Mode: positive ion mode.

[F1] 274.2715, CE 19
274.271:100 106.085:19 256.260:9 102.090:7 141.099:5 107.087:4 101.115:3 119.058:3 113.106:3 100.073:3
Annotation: Ion formula probably C16H36NO2+. It comes off at 1.5 min.

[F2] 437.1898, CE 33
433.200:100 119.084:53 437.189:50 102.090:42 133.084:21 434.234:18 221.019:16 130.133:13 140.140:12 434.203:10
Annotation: Ion formula probably C24H30NaO6+. Another ion of the same compound would help confirm this. It comes off at 1.5 min.

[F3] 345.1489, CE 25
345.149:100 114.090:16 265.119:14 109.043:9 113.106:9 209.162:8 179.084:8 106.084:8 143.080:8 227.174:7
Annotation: Low-mass fragments fit 143.080 C6H11N2O2+, 113.106 C6H13N2+. It comes off at 1.5 min.

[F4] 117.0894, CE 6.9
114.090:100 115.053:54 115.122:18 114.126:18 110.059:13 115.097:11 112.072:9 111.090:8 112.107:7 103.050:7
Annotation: Unassigned. It comes off at 1.5 min.

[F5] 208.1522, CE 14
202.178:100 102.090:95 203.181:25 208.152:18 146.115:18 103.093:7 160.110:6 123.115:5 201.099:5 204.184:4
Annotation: Ion formula probably C9H22NO4+. The call may need more than this one scan. Some main peaks are unassigned, so the spectrum may be mixed. It comes off at 1.5 min.

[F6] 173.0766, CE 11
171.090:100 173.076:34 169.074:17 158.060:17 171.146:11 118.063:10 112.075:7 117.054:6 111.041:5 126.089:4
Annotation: Low-mass fragments fit 117.054 C5H9O3+. It comes off at 1.5 min.

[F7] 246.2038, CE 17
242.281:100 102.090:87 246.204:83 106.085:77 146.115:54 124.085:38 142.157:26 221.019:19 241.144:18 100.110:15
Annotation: Ion formula C13H28NO3+; adduct and structure open. A better scan would help confirm this. It comes off at 1.5 min.

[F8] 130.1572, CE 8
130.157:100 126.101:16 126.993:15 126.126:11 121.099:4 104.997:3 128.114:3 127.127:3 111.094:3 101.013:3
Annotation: No confident match or formula. It comes off at 1.5 min.

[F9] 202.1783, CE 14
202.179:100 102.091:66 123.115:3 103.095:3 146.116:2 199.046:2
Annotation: Likely 4-Hydroxy-1-(2-hydroxyethyl)-2,2,6,6-tetramethylpiperidine, CC1(C)CC(O)CC(C)(C)N1CCO (C11H23NO2, [M+H]+). Class: Piperidines. It comes off at 1.6 min.
Structure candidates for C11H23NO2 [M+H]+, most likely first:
  4-Hydroxy-1-(2-hydroxyethyl)-2,2,6,6-tetramethylpiperidine, CC1(C)CC(O)CC(C)(C)N1CCO: 0.70
  1-(2-hydroxyethyl)-2,2,5,6-tetramethylpiperidin-4-ol, CC1C(O)CC(C)(C)N(CCO)C1C: 0.03
  none of these: 0.27
Annotated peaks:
  102.091 C5H12NO+
  123.115 C9H15+ (C2H9NO2 lost)
  202.179 precursor

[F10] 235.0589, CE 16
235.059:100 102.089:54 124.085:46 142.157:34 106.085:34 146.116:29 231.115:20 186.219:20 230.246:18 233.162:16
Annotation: Low-mass fragments fit 124.085 C6H10N3+, 106.085 C4H12NO2+. It comes off at 1.6 min.

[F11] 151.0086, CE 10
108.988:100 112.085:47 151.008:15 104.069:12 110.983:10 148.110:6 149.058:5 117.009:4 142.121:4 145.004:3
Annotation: Not annotated. It comes off at 1.6 min.

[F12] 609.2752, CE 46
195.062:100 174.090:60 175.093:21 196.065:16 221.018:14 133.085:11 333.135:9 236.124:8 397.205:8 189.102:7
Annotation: Ion formula C33H41N2O9+; adduct and structure open. It comes off at 1.6 min.

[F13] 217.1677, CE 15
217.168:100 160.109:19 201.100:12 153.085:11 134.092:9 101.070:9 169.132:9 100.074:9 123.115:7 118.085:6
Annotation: Ion formula probably C14H21N2+. A better scan would help confirm this. It comes off at 1.6 min.

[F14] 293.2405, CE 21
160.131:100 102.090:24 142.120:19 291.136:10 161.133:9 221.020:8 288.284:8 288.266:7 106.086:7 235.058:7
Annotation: [M+H]+ of C14H32N2O4; best candidate, uncertain: Edetol, CC(O)CN(CCN(CC(C)O)CC(C)O)CC(C)O. Class: Organonitrogen compounds. It comes off at 1.7 min.
Structure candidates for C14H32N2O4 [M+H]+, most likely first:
  Edetol, CC(O)CN(CCN(CC(C)O)CC(C)O)CC(C)O: 0.61
  OCCCN(CCCO)CCN(CCCO)CCCO: 0.08
  none of these: 0.31
Annotated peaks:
  102.090 C5H12NO+
  106.086 C4H12NO2+
  160.131 C8H18NO2+

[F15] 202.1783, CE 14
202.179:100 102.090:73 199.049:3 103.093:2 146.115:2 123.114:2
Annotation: Likely 4-Hydroxy-1-(2-hydroxyethyl)-2,2,6,6-tetramethylpiperidine, CC1(C)CC(O)CC(C)(C)N1CCO (C11H23NO2, [M+H]+). Class: Piperidines. It comes off at 1.7 min.
Structure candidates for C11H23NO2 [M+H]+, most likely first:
  4-Hydroxy-1-(2-hydroxyethyl)-2,2,6,6-tetramethylpiperidine, CC1(C)CC(O)CC(C)(C)N1CCO: 0.71
  1-(2-hydroxyethyl)-2,2,5,6-tetramethylpiperidin-4-ol, CC1C(O)CC(C)(C)N(CCO)C1C: 0.03
  none of these: 0.26
Annotated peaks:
  102.090 C5H12NO+
  202.179 precursor

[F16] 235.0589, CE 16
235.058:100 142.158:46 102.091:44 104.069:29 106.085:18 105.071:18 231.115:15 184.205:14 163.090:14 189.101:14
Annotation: Low-mass fragments fit 106.085 C4H12NO2+, 104.069 C4H10NO2+, 102.091 C5H12NO+. It comes off at 1.7 min.

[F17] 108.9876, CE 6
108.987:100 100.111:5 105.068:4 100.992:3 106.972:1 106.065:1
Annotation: No annotation. It comes off at 1.7 min.

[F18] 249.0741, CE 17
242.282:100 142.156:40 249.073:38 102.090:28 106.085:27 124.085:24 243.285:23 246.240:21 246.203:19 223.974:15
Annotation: Low-mass fragments fit 124.085 C6H10N3+, 106.085 C4H12NO2+. It comes off at 1.7 min.

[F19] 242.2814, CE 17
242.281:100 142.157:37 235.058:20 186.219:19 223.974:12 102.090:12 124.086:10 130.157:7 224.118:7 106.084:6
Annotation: [M]+ of C16H36N; best candidate, uncertain: Tetrabutylammonium, CCCC[N+](CCCC)(CCCC)CCCC. It comes off at 1.7 min.

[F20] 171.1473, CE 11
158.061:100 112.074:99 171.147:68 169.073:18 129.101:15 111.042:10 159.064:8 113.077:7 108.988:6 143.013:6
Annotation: Losses from the precursor: C3H6 to 129.101, C3H9N to 112.074. It comes off at 1.8 min.

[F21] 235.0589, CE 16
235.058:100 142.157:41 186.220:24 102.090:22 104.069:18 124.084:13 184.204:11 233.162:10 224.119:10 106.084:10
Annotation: Low-mass fragments fit 104.069 C4H10NO2+. It comes off at 1.9 min.

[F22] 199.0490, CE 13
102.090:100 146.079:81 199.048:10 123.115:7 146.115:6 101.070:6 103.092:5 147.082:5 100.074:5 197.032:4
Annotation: Low-mass fragments fit 101.070 C4H9N2O+. It comes off at 1.9 min.

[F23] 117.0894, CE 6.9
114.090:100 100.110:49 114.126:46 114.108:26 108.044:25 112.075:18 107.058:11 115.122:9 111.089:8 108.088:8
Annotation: Unassigned. It comes off at 1.9 min.

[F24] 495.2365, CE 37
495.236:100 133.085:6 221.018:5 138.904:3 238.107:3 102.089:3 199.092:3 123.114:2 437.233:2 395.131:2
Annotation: Low-mass fragments fit 133.085 C6H13O3+. Often a marker: 133.085 (polyethylene glycol unit); isomers are possible. It comes off at 1.9 min.

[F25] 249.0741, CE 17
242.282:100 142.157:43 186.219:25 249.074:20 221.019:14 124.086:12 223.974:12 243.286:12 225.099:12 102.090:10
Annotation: No annotation. It comes off at 1.9 min.

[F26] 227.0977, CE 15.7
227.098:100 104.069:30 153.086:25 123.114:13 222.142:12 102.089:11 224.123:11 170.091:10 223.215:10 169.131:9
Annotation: Low-mass fragments fit 170.091 C7H12N3O2+, 104.069 C4H10NO2+. It comes off at 1.9 min.

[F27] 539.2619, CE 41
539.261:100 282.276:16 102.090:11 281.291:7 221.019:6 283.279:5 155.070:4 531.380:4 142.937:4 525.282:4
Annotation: Low-mass fragments fit 155.070 C8H11O3+. It comes off at 1.9 min.

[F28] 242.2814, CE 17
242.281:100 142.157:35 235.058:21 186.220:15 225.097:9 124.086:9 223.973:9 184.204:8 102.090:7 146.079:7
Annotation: [M]+ of C16H36N; best candidate, uncertain: Tetrabutylammonium, CCCC[N+](CCCC)(CCCC)CCCC. Class: Organonitrogen compounds. It comes off at 1.9 min.
Structure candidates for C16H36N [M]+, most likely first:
  Tetrabutylammonium, CCCC[N+](CCCC)(CCCC)CCCC: 0.57
  none of these: 0.43
Annotated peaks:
  142.157 C9H20N+
  184.204 C12H26N+ (C4H10 lost)
  186.220 C12H28N+ (C4H8 lost)
  242.281 precursor

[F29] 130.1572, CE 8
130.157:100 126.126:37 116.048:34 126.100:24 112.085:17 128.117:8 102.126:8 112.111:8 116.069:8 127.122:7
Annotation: Losses from the precursor: C2H4 to 102.126. Low-mass fragments fit 102.126 C6H16N+. It comes off at 1.9 min.

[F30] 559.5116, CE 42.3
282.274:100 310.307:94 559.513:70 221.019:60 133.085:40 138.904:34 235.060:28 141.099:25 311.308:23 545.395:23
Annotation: Ion formula C34H68N2NaO2+; adduct and structure open. Another ion of the same compound would help confirm this. Some main peaks are unassigned, so the spectrum may be mixed. It comes off at 2.0 min.

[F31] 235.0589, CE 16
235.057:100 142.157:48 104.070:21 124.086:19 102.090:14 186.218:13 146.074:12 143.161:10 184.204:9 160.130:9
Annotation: Low-mass fragments fit 124.086 C6H10N3+, 104.070 C4H10NO2+. It comes off at 2.0 min.

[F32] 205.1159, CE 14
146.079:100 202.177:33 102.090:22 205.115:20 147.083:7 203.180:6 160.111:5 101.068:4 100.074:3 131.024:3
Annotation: Ion formula probably C8H17N2O4+. The call may need more than this one scan. It comes off at 2.0 min.
Annotated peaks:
  102.090 C5H12NO+
  146.079 C6H12NO3+ (C2H5NO lost)
  205.115 precursor

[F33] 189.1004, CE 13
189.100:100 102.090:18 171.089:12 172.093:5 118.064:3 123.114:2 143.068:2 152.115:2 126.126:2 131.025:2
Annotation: Ion formula probably C11H13N2O+. It comes off at 2.0 min.

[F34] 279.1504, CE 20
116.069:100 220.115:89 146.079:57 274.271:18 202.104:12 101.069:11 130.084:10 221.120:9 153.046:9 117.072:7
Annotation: No annotation. It comes off at 2.0 min.

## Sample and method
Sample origin: Homo sapiens
Mass spectrometer: Agilent 6550 QTOF
Method: HILIC positive mode
Material: follicular fluid
This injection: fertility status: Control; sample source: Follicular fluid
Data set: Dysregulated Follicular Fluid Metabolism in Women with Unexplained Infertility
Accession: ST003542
